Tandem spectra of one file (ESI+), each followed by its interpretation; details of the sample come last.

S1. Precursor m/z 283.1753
89.060 | 1.000 (C4H9O2+ loss of C8H18O5) / 133.086 | 0.483 (C6H13O3+ loss of C6H14O4) / 283.175 | 0.115 (C12H27O7+ precursor) / 177.112 | 0.101 (C8H17O4+ loss of C4H10O3)
Result: Likely Hexaethylene glycol, OCCOCCOCCOCCOCCOCCO (C12H26O7, [M+H]+). Class: Organooxygen compounds. Confidence 0.83. RT 1.5 min.
Candidates for C12H26O7 [M+H]+, with the chance of each: Hexaethylene glycol, OCCOCCOCCOCCOCCOCCO, p=83% | not listed, p=17%

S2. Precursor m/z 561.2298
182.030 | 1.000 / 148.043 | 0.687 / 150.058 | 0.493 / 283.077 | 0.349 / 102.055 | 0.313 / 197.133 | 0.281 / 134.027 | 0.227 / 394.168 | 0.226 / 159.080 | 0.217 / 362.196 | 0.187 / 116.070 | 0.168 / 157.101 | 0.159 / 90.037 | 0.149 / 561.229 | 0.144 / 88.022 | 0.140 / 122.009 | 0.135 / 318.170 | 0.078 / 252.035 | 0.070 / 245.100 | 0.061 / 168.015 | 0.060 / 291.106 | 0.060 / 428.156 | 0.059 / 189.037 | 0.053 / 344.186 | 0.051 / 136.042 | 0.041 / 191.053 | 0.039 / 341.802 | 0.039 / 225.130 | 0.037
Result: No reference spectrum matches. No formula scored well. By mass alone: 157.101 C12H13+, 116.070 C5H10NO2+, 102.055 C4H8NO2+. RT 2.3 min.

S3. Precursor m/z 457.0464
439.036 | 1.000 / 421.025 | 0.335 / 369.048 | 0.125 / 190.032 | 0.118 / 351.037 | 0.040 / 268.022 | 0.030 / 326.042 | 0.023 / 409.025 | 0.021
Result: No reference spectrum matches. Formula candidates: C22H14N2NaO6S+ (100% of fragment height). Mass differences fit H2O to 439.036, 2 H2O to 421.025. RT 3.0 min.

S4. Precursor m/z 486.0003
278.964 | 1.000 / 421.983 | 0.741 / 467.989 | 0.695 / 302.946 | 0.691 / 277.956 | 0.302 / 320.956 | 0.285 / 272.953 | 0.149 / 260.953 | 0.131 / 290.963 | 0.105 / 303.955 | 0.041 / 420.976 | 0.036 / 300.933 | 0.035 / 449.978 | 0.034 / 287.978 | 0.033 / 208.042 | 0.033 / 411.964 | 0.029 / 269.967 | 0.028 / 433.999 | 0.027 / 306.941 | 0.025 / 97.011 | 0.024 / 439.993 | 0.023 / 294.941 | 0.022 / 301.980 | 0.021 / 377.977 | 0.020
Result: Likely inorganic or metal-containing ion. Confidence 0.80. RT 3.3 min.

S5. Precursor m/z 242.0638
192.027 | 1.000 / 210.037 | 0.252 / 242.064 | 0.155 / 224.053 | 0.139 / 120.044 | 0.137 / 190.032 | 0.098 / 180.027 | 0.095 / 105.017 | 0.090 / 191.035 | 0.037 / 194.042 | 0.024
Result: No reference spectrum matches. Formula candidates: C8H13NNaO6+ (83% of fragment height). If right, neutral C8H13NO6, [M+Na]+. If C8H13NNaO6+: assigned ions: 224.053 C8H11NNaO5+, 210.037 C7H9NNaO5+, 190.032 C4H9NNaO6+, 180.027 C6H7NNaO4+, 120.044 C7H6NO+. Mass differences fit H2O to 224.053, CH4O to 210.037. RT 3.5 min.

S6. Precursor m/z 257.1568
137.132 | 1.000 (C10H17+ loss of C4H8O2S) / 81.070 | 0.837 (C6H9+ loss of C8H16O2S) / 95.085 | 0.787 (C7H11+ loss of C7H14O2S) / 161.132 | 0.542 (C12H17+ loss of C2H8O2S) / 119.086 | 0.277 (C9H11+ loss of C5H14O2S) / 135.116 | 0.201 (C10H15+ loss of C4H10O2S) / 179.143 | 0.190 (C12H19O+ loss of C2H6OS) / 133.101 | 0.168 (C10H13+ loss of C4H12O2S) / 93.070 | 0.153 (C7H9+ loss of C7H16O2S) / 105.070 | 0.126 (C8H9+ loss of C6H16O2S) / 91.054 | 0.099 (C7H7+ loss of C7H18O2S) / 79.054 | 0.084 (C6H7+ loss of C8H18O2S) / 83.086 | 0.079 (C6H11+ loss of C8H14O2S) / 121.101 | 0.078 (C9H13+ loss of C5H12O2S) / 109.101 | 0.075 (C8H13+ loss of C6H12O2S) / 107.085 | 0.074 (C8H11+ loss of C6H14O2S) / 97.101 | 0.070 (C7H13+ loss of C7H12O2S) / 83.049 | 0.038 / 97.065 | 0.036 / 123.080 | 0.029 / 109.065 | 0.026 / 116.073 | 0.022 / 96.010 | 0.020
Result: Tentative composition C14H25O2S+. Confidence 0.70. RT 3.9 min.

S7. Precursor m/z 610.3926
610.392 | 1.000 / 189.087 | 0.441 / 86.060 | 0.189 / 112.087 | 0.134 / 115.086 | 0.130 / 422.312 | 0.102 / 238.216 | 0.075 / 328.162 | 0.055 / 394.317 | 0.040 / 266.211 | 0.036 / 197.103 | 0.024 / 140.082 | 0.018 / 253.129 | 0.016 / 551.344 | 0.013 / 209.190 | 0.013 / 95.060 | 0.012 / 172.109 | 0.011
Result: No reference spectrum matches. No formula scored well. By mass alone: 115.086 C5H11N2O+, 112.087 C5H10N3+, 86.060 C4H8NO+. RT 4.2 min.

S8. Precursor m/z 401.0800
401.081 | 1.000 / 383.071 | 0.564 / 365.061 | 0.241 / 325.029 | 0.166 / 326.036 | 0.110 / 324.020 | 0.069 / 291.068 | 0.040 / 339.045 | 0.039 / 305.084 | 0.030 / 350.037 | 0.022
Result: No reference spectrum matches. Formula candidates: C21H19Cl2N2O2+ (93% of fragment height); C18H22ClO6S+ (93% of fragment height). RT 4.4 min.

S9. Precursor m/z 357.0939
203.085 | 1.000 (C8H15N2O2S+ loss of C7H6O2S) / 160.043 | 0.730 (C6H10NO2S+ loss of C9H11NO2S) / 148.043 | 0.501 (C5H10NO2S+) / 186.058 | 0.387 (C8H12NO2S+ loss of C7H9NO2S) / 121.028 | 0.346 (C7H5O2+) / 323.106 | 0.309 (C15H19N2O4S+ loss of H2S) / 174.055 | 0.300 (C10H8NO2+ loss of C5H13NO2S2) / 176.070 | 0.276 (C10H10NO2+ loss of C5H11NO2S2) / 357.093 | 0.181 (C15H21N2O4S2+ precursor) / 146.060 | 0.122 (C9H8NO+) / 158.063 | 0.119 (C7H12NOS+ loss of C8H9NO3S) / 126.037 | 0.104 (C6H8NS+) / 220.046 | 0.102 (C8H14NO2S2+ loss of C7H7NO2) / 117.048 | 0.081 (C4H9N2S+) / 206.027 | 0.078 (C10H8NO2S+ loss of C5H13NO2S) / 119.049 | 0.074 (C8H7O+) / 102.055 | 0.064 (C4H8NO2+) / 208.043 | 0.057 (C10H10NO2S+ loss of C5H11NO2S) / 204.069 | 0.031 / 90.977 | 0.031 / 237.072 | 0.026 / 119.994 | 0.023 / 100.022 | 0.023 / 88.022 | 0.022 / 220.934 | 0.021
Result: Ion C15H21N2O4S2+, likely [M+H]+ of C15H20N2O4S2; structure open. Confidence 0.78. RT 4.6 min.

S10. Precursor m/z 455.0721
423.063 | 1.000 / 455.068 | 0.445 (C20H20N2NaO5S2+ precursor) / 216.028 | 0.410 (C11H6NO4+) / 230.024 | 0.350 / 248.035 | 0.291 / 335.051 | 0.271 / 317.038 | 0.205 / 152.182 | 0.044 / 377.058 | 0.042 (C18H14N2NaO4S+ loss of C2H6OS) / 248.782 | 0.038 / 197.883 | 0.036 / 136.974 | 0.034 / 215.031 | 0.032
Result: Ion C20H20N2NaO5S2+, likely [M+Na]+ of C20H20N2O5S2; structure open. This ion alone may not settle the call. Confidence 0.73. RT 4.6 min.

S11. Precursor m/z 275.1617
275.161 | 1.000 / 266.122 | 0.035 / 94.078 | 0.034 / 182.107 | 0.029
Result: Ion C15H24NaO3+, likely [M+Na]+ of C15H24O3; structure open. This ion alone may not settle the call. Confidence 0.77. RT 4.7 min.

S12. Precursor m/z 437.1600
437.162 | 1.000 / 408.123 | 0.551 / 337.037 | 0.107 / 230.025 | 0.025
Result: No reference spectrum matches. Formula candidates: C20H30NaO7S+ (79% of fragment height). RT 4.9 min.

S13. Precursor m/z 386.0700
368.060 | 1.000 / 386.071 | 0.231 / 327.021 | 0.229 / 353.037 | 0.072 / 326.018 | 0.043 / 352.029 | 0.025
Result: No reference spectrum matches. Formula candidates: C15H16NO11+ (82% of fragment height); C21H18Cl2NO2+ (87% of fragment height). If right, neutral C15H15NO11, [M+H]+. Mass differences fit H2O to 368.060. RT 5.0 min.

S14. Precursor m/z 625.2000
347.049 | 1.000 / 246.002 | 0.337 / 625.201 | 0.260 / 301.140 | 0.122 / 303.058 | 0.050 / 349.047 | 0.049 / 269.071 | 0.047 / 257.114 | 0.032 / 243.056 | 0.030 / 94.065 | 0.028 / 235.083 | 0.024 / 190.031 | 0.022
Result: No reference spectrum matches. Formula candidates: C35H33N2O7S+ (100% of fragment height). RT 5.0 min.

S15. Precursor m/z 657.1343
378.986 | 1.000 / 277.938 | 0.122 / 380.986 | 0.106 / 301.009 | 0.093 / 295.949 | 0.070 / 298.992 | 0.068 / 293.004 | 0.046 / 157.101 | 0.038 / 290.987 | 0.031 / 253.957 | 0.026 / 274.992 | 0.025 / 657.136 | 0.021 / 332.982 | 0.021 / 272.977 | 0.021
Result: Likely inorganic or metal-containing ion. Confidence 0.80. RT 5.0 min.

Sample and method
Organism or sample type: Pseudomonas
Mass spectrometer: Q Exactive
Fraction: 15
Dataset: Fractions Pseudomonas
Tags: Bioactivity guided fractionation
